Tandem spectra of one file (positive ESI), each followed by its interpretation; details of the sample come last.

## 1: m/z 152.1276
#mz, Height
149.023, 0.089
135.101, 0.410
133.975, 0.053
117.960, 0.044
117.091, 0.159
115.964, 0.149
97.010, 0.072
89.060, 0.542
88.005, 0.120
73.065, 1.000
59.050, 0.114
[M+NH4]+ of C6H14O3; best candidate, uncertain: 2-(2-Ethoxyethoxy)ethanol, CCOCCOCCO. Confidence 0.65. Eluted at 9.2 min.
Candidates for C6H14O3 [M+NH4]+, with the chance of each: 0.65 2-(2-Ethoxyethoxy)ethanol, CCOCCOCCO | 0.35 something else
Assigned peaks: 59.050 = C3H7O+ | 73.065 = C4H9O+ | 89.060 = C4H9O2+ | 117.091 = C6H13O2+ | 135.101 = C6H15O3+

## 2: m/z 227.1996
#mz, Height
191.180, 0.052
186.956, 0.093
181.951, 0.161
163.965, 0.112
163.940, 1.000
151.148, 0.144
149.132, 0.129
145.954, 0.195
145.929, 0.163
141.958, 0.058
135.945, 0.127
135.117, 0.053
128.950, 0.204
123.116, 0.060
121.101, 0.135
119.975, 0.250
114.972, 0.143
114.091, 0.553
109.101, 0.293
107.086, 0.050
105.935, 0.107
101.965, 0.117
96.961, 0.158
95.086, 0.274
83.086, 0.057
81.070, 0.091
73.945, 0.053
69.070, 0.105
Best ion formula, uncertain: C14H27O2+. Much of the strong signal is not assigned to this ion. Eluted at 9.2 min.

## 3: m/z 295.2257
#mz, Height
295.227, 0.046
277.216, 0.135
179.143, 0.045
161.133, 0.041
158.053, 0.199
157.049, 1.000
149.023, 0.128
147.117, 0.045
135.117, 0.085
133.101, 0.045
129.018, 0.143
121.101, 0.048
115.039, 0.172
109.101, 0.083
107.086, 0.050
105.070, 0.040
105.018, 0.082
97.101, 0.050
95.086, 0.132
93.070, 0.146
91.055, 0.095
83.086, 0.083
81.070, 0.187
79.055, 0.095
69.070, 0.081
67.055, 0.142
Composition C18H31O3+; not identified further. This scan alone may not settle the call. Much of the strong signal is not assigned to this ion. Eluted at 9.2 min.

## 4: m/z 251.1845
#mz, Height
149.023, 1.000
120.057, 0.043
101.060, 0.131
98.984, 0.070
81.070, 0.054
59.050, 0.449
Fragments with one fitting formula: 81.070 C6H9+, 59.050 C3H7O+. Eluted at 9.2 min.

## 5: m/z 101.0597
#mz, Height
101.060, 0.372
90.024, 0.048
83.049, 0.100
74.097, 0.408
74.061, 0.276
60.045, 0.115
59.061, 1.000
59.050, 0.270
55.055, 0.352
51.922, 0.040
Composition C5H9O2+; not identified further. Much of the strong signal is not assigned to this ion. Eluted at 9.2 min.

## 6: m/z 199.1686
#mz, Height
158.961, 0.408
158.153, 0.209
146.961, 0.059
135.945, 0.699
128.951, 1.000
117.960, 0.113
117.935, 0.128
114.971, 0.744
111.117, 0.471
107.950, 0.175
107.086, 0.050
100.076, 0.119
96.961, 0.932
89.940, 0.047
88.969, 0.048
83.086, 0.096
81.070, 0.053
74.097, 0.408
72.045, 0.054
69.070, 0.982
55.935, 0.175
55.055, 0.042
Ion C12H23O2+, likely [M+H]+ of C12H22O2; structure open. Much of the strong signal is not assigned to this ion. Eluted at 9.2 min.

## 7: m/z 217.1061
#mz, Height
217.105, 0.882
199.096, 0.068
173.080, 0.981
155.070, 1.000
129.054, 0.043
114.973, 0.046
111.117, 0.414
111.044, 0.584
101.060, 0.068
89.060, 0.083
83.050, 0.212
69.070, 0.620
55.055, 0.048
[M+H]+ of C10H16O5; best candidate, uncertain: Lactone G (AA-DEG), O=C1CCCCC(=O)OCCOCCO1. Confidence 0.67. Eluted at 9.2 min.
Candidates, with the chance of each: 0.67 Lactone G (AA-DEG), O=C1CCCCC(=O)OCCOCCO1 as [M+H]+ | 0.07 bis(2-hydroxyethyl) hexanedioate, O=C(CCCCC(=O)OCCO)OCCO as [M+H-H2O]+ | 0.06 6-[2-(2-hydroxyethoxy)ethoxy]-6-oxohexanoic acid, O=C(O)CCCCC(=O)OCCOCCO as [M+H-H2O]+ | 0.20 something else
Assigned peaks: 55.055 = C4H7+ | 69.070 = C5H9+ | 83.050 = C5H7O+ | 89.060 = C4H9O2+ | 101.060 = C5H9O2+ | 111.044 = C6H7O2+ | 111.117 = C8H15+ | 129.054 = C6H9O3+ | 155.070 = C8H11O3+ | 173.080 = C8H13O4+ | 199.096 = C10H15O4+ | 217.105 = C10H17O5+ precursor

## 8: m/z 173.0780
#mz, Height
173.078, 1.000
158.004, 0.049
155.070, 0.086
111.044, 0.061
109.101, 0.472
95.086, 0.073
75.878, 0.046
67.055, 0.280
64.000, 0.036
Best ion formula, uncertain: C6H14NaO4+. This scan alone may not settle the call. Eluted at 9.3 min.

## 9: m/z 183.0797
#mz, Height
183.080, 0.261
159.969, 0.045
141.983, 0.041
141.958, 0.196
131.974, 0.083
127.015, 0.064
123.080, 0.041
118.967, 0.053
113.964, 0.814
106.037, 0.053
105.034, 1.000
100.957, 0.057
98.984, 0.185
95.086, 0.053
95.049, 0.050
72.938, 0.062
[M+H]+ of C13H10O, probably Benzophenone, O=C(c1ccccc1)c1ccccc1. Eluted at 9.3 min.

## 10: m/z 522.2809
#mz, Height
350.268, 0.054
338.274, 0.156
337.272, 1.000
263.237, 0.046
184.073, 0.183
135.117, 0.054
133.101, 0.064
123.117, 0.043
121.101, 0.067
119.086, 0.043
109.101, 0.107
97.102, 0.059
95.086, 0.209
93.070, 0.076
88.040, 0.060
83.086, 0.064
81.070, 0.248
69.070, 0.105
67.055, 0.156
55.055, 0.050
Tentatively the lipid LPS 18:2 (C24H44NO9P, [M+H]+). Confidence 0.52. Eluted at 9.3 min.
Assigned peaks: 55.055 = C4H7+ | 67.055 = C5H7+ | 69.070 = C5H9+ | 81.070 = C6H9+ | 83.086 = C6H11+ | 88.040 = C3H6NO2+ | 93.070 = C7H9+ | 95.086 = C7H11+ | 97.102 = C7H13+ | 109.101 = C8H13+ | 119.086 = C9H11+ | 121.101 = C9H13+ | 123.117 = C9H15+ | 133.101 = C10H13+ | 135.117 = C10H15+ | 184.073 = C5H15NO4P+ | 263.237 = C18H31O+ | 337.272 = C21H37O3+ | 350.268 = C21H36NO3+

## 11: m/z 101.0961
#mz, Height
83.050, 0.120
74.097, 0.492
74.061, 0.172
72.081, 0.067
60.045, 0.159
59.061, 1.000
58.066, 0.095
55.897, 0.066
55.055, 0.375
Ion C6H13O+, likely [M+H]+ of C6H12O; structure open. Much of the strong signal is not assigned to this ion. Eluted at 9.3 min.

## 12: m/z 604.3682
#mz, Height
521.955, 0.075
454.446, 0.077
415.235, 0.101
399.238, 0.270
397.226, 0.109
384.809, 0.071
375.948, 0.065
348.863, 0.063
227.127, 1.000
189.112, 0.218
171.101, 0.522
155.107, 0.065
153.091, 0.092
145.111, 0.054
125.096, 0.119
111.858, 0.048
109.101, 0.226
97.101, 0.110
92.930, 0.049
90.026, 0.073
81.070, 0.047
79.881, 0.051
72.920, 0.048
Best ion formula, uncertain: C30H54NO11+. Eluted at 9.3 min.
Assigned peaks: 81.070 = C6H9+ | 97.101 = C7H13+ | 109.101 = C8H13+ | 125.096 = C8H13O+ | 153.091 = C9H13O2+ | 155.107 = C9H15O2+ | 171.101 = C9H15O3+ | 189.112 = C9H17O4+ | 227.127 = C12H19O4+ | 399.238 = C21H35O7+ | 415.235 = C21H35O8+

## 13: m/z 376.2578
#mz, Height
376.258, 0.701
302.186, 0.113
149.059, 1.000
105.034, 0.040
Ion C21H34N3O3+, likely [M+H]+ of C21H33N3O3; structure open. This scan alone may not settle the call. Confidence 0.73. Eluted at 9.3 min.
Candidates for C21H33N3O3 [M+H]+, with the chance of each: 0.45 CC(C)(C)C(=O)Nc1cc(NC(=O)C(C)(C)C)cc(NC(=O)C(C)(C)C)c1 | 0.55 something else
Assigned peaks: 105.034 = C7H5O+ | 149.059 = C9H9O2+ | 302.186 = C17H24N3O2+ | 376.258 = C21H34N3O3+ precursor

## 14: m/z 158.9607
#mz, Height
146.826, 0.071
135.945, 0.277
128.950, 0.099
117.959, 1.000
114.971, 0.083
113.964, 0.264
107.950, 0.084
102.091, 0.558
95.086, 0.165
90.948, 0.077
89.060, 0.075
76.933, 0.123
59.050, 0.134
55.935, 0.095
Likely inorganic or metal-containing ion. Confidence 0.80. Eluted at 9.4 min.

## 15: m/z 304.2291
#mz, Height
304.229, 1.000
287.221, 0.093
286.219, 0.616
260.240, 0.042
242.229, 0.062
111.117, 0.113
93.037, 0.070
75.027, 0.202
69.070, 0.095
Precursor loses H2O to 286.219. Formula candidates: C16H34NO2S+ (78% of fragment height). If right, neutral C16H33NO2S, [M+H]+. Assuming C16H34NO2S+: fragments: 286.219 C16H32NOS+, 260.240 C15H34NS+, 111.117 C8H15+, 93.037 C3H9OS+, 75.027 C3H7S+, 69.070 C5H9+. Eluted at 9.4 min.

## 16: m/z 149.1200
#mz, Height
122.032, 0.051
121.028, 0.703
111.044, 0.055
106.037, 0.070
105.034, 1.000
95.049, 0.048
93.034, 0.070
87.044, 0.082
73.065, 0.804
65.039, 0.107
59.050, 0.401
No confident match or formula. Eluted at 9.4 min.

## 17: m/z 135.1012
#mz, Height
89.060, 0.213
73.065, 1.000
[M+H]+ of C6H14O3, probably 2-(2-Ethoxyethoxy)ethanol, CCOCCOCCO. Class: Organooxygen compounds. Confidence 0.80. Eluted at 9.4 min.
Candidates for C6H14O3 [M+H]+, with the chance of each: 0.80 2-(2-Ethoxyethoxy)ethanol, CCOCCOCCO | 0.20 something else
Assigned peaks: 73.065 = C4H9O+ (*CCOCC) | 89.060 = C4H9O2+

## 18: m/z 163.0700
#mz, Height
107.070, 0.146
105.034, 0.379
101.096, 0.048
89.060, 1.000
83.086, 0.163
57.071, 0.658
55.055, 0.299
Fragments with one fitting formula: 107.070 C4H11O3+, 89.060 C4H9O2+. Often a marker: 89.060 (polyethylene glycol unit); isomers are possible. Eluted at 9.4 min.

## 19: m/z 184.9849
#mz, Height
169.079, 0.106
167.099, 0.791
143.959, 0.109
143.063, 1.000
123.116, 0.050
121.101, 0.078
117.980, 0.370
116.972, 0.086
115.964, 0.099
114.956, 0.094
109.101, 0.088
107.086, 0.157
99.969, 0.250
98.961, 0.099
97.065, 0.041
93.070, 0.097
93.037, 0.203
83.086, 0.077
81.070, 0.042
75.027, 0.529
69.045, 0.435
Unknown. Eluted at 9.4 min.

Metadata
Organisms in the study include: Bacteria, Fungi
Acquired on: Q Exactive Plus
Study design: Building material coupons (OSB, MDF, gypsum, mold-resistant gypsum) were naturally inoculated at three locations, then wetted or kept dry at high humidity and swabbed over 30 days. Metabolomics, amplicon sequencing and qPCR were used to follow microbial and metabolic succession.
Material: building material coupon swab
Setting: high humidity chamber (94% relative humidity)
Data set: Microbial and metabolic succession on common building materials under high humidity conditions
